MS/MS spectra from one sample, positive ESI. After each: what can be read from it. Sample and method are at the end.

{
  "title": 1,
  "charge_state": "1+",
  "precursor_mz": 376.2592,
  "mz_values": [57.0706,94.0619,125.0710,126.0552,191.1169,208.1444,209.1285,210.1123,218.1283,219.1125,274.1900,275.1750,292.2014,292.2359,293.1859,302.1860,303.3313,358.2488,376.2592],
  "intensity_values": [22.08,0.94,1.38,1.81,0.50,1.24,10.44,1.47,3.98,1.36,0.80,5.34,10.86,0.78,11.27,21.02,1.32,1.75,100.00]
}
Likely CC(C)(C)C(=O)Nc1cc(NC(=O)C(C)(C)C)cc(NC(=O)C(C)(C)C)c1 (C21H33N3O3, [M+H]+). Class: Benzene and substituted derivatives. Confidence 0.75. tR 4.4 min.
Structure candidates for C21H33N3O3 [M+H]+, most likely first: CC(C)(C)C(=O)Nc1cc(NC(=O)C(C)(C)C)cc(NC(=O)C(C)(C)C)c1: 75% | none of these: 25%
Annotated peaks: 57.0706 = C4H9+ | 125.0710 = C6H9N2O+ | 126.0552 = C6H8NO2+ | 208.1444 = C11H18N3O+ (C10H16O2 lost) | 209.1285 = C11H17N2O2+ (C10H17NO lost) | 210.1123 = C11H16NO3+ (C10H18N2 lost) | 219.1125 = C12H15N2O2+ (C9H19NO lost) | 293.1859 = C16H25N2O3+ (C5H9N lost) | 358.2488 = C21H32N3O2+ (H2O lost) | 376.2592 = C21H34N3O3+ (precursor)

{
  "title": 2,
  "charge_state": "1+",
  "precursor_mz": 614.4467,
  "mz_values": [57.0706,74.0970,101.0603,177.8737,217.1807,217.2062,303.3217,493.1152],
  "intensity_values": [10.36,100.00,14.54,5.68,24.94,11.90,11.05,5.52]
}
Fragments with one fitting formula: 101.0603 C5H9O2+, 74.0970 C4H12N+. Tentative formulas, best first: C30H64NO11+ (56% of fragment height). tR 4.6 min.

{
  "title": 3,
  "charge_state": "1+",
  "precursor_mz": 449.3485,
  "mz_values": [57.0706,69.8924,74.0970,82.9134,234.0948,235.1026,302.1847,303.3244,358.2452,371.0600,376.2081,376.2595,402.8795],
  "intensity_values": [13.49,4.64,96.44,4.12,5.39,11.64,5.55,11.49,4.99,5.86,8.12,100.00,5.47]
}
Fragments with one fitting formula: 74.0970 C4H12N+. Tentative formulas, best first: C25H45N4O3+ (40% of fragment height). tR 4.6 min.

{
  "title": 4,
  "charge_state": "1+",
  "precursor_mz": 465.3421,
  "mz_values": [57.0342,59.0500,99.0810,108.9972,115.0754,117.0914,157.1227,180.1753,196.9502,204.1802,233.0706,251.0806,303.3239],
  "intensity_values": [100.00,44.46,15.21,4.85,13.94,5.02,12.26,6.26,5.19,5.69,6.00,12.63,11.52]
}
Ion C24H49O8+, likely [M+H]+ of C24H48O8; structure open. Class: Organooxygen compounds. Confidence 0.84. tR 4.6 min.
Structure candidates, most likely first: C=CCOCC(C)OCC(C)OCC(C)OCC(C)OCC(C)OCC(C)OCC(C)O as [M+H]+ (in silico): 16% | PPG (8), CC(O)COC(C)COC(C)COC(C)COC(C)COC(C)COC(C)COC(C)CO as [M+H-H2O]+: 10% | none of these: 74%
Annotated peaks: 57.0342 = C3H5O+ | 59.0500 = C3H7O+ | 99.0810 = C6H11O+ | 115.0754 = C6H11O2+ | 117.0914 = C6H13O2+ | 157.1227 = C9H17O2+

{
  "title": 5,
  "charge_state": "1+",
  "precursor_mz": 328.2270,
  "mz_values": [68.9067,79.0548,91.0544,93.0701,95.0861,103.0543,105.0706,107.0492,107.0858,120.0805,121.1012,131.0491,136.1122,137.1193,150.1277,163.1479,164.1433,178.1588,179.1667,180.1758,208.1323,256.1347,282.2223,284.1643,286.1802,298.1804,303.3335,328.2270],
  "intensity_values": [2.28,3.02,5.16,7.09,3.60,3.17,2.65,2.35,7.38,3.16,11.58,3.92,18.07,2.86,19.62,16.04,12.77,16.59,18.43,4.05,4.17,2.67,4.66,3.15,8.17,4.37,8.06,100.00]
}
Ion C21H30NO2+, likely [M+H]+ of C21H29NO2; structure open. Class: Carboxylic acids and derivatives. Confidence 0.86. tR 4.5 min.
Annotated peaks: 79.0548 = C6H7+ | 91.0544 = C7H7+ | 93.0701 = C7H9+ | 95.0861 = C7H11+ | 103.0543 = C8H7+ | 105.0706 = C8H9+ | 107.0492 = C7H7O+ | 107.0858 = C8H11+ | 120.0805 = C8H10N+ | 121.1012 = C9H13+ | 131.0491 = C9H7O+ (C12H23NO lost) | 136.1122 = C9H14N+ (C12H16O2 lost) | 150.1277 = C10H16N+ (C11H14O2 lost) | 163.1479 = C12H19+ (C9H11NO2 lost) | 164.1433 = C11H18N+ (C10H12O2 lost) | 178.1588 = C12H20N+ (C9H10O2 lost) | 180.1758 = C12H22N+ (C9H8O2 lost) | 256.1347 = C16H18NO2+ (C5H12 lost) | 282.2223 = C20H28N+ (CH2O2 lost) | 284.1643 = C18H22NO2+ (C3H8 lost) | 286.1802 = C18H24NO2+ (C3H6 lost) | 298.1804 = C19H24NO2+ (C2H6 lost) | 328.2270 = C21H30NO2+ (precursor)

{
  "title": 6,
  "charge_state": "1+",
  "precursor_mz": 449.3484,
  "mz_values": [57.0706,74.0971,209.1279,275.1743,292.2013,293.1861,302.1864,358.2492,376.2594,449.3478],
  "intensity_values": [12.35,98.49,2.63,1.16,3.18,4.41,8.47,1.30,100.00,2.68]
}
Tentative formulas, best first: C25H45N4O3+ (65% of fragment height). Top candidate: [M+H]+ of C25H44N4O3. If C25H45N4O3+: main product ions: 376.2594 C21H34N3O3+, 293.1861 C16H25N2O3+, 74.0971 C4H12N+, 57.0706 C4H9+. tR 4.4 min.

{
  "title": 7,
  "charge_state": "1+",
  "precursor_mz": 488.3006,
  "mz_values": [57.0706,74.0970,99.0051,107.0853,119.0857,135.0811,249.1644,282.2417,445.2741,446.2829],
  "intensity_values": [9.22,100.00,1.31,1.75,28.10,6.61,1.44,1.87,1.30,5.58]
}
Tentative formulas, best first: C28H42NO6+ (65% of fragment height). If C28H42NO6+: fragment formulas: 135.0811 C9H11O+, 119.0857 C9H11+, 74.0970 C4H12N+, 57.0706 C4H9+. tR 4.4 min.

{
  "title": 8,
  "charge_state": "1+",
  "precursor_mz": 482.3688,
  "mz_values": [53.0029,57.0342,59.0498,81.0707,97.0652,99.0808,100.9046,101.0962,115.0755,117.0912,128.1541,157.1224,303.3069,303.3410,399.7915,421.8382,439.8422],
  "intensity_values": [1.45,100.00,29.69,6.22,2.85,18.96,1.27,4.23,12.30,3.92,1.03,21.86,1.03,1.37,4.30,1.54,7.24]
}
Ion C24H52NO8+, likely [M+NH4]+ of C24H48O8; structure open. Class: Organooxygen compounds. Confidence 0.87. tR 4.5 min.
Structure candidates for C24H48O8 [M+NH4]+, most likely first: C=CCOCC(C)OCC(C)OCC(C)OCC(C)OCC(C)OCC(C)OCC(C)O (in silico): 22% | none of these: 78%
Annotated peaks: 57.0342 = C3H5O+ | 59.0498 = C3H7O+ | 81.0707 = C6H9+ | 99.0808 = C6H11O+ | 101.0962 = C6H13O+ | 115.0755 = C6H11O2+ | 157.1224 = C9H17O2+

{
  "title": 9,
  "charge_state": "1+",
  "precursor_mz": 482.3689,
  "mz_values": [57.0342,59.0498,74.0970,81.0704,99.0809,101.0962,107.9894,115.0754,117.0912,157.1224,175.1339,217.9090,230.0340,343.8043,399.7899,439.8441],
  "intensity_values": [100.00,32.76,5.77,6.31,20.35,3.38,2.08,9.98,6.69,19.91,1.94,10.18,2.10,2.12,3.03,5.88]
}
Ion C24H52NO8+, likely [M+NH4]+ of C24H48O8; structure open. Class: Organooxygen compounds. Confidence 0.86. tR 4.6 min.
Structure candidates for C24H48O8 [M+NH4]+, most likely first: C=CCOCC(C)OCC(C)OCC(C)OCC(C)OCC(C)OCC(C)OCC(C)O (in silico): 22% | none of these: 78%
Annotated peaks: 57.0342 = C3H5O+ | 59.0498 = C3H7O+ | 81.0704 = C6H9+ | 99.0809 = C6H11O+ | 115.0754 = C6H11O2+ | 117.0912 = C6H13O2+ | 157.1224 = C9H17O2+

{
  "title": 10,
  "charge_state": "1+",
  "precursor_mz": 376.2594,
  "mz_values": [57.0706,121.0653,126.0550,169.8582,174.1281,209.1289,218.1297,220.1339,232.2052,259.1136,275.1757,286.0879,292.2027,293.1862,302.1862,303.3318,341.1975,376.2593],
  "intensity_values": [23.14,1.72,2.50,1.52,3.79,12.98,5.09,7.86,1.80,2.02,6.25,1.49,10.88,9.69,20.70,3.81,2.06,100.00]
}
Likely CC(C)(C)C(=O)Nc1cc(NC(=O)C(C)(C)C)cc(NC(=O)C(C)(C)C)c1 (C21H33N3O3, [M+H]+). Class: Benzene and substituted derivatives. Confidence 0.72. tR 4.5 min.
Structure candidates for C21H33N3O3 [M+H]+, most likely first: CC(C)(C)C(=O)Nc1cc(NC(=O)C(C)(C)C)cc(NC(=O)C(C)(C)C)c1: 72% | none of these: 28%
Annotated peaks: 57.0706 = C4H9+ | 121.0653 = C8H9O+ | 126.0550 = C6H8NO2+ | 174.1281 = C12H16N+ | 209.1289 = C11H17N2O2+ (C10H17NO lost) | 218.1297 = C12H16N3O+ (C9H18O2 lost) | 220.1339 = C13H18NO2+ (C8H16N2O lost) | 275.1757 = C16H23N2O2+ (C5H11NO lost) | 292.2027 = C16H26N3O2+ (C5H8O lost) | 293.1862 = C16H25N2O3+ (C5H9N lost) | 302.1862 = C17H24N3O2+ (C4H10O lost) | 376.2593 = C21H34N3O3+ (precursor)

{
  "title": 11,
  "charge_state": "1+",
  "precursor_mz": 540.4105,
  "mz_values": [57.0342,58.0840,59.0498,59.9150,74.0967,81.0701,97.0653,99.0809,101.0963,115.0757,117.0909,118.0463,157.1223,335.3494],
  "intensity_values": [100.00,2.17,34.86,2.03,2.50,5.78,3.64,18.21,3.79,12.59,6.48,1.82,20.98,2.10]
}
Ion C27H58NO9+, likely [M+NH4]+ of C27H54O9; structure open. Class: Organooxygen compounds. Confidence 0.89. tR 4.7 min.
Structure candidates for C27H54O9 [M+NH4]+, most likely first: C=CCOCC(C)OCC(C)OCC(C)OCC(C)OCC(C)OCC(C)OCC(C)OCC(C)O (in silico): 19% | C=CCOC(C)COC(C)COC(C)COC(C)COC(C)COC(C)COC(C)COC(C)CO (in silico): 3% | none of these: 78%
Annotated peaks: 57.0342 = C3H5O+ | 59.0498 = C3H7O+ | 81.0701 = C6H9+ | 99.0809 = C6H11O+ | 115.0757 = C6H11O2+ | 117.0909 = C6H13O2+ | 157.1223 = C9H17O2+

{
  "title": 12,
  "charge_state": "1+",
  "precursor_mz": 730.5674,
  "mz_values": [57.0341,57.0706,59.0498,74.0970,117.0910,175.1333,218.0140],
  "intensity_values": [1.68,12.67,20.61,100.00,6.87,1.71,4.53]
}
Fragments with one fitting formula: 117.0910 C6H13O2+, 74.0970 C4H12N+. tR 4.4 min.

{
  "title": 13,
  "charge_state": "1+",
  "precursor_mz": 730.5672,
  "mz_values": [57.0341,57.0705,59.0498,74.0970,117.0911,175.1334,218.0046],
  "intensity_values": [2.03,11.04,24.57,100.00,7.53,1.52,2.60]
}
Fragments with one fitting formula: 117.0911 C6H13O2+, 74.0970 C4H12N+, 59.0498 C3H7O+. tR 4.5 min.

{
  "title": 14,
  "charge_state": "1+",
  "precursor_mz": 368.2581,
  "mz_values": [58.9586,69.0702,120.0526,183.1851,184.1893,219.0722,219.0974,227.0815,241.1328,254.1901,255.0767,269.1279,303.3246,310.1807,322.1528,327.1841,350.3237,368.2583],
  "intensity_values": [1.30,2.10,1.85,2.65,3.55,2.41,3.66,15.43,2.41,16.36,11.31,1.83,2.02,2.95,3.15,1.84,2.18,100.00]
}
Composition C24H34NO2+; not identified further. A better scan would help confirm this. tR 4.5 min.

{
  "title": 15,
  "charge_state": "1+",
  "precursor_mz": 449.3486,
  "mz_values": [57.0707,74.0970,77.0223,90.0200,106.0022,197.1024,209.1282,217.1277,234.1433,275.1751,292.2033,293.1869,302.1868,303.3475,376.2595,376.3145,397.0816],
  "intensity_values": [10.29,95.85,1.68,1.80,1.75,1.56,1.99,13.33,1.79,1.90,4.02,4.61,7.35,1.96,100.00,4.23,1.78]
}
Fragments with one fitting formula: 74.0970 C4H12N+. Tentative formulas, best first: C25H45N4O3+ (53% of fragment height). tR 4.5 min.

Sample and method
Source: Staphylococcus
Mass spectrometer: Q Exactive HF
Preparation in this study: Butanol extraction of culture supernatant; LC-MS/MS on Q Exactive HF.
Title: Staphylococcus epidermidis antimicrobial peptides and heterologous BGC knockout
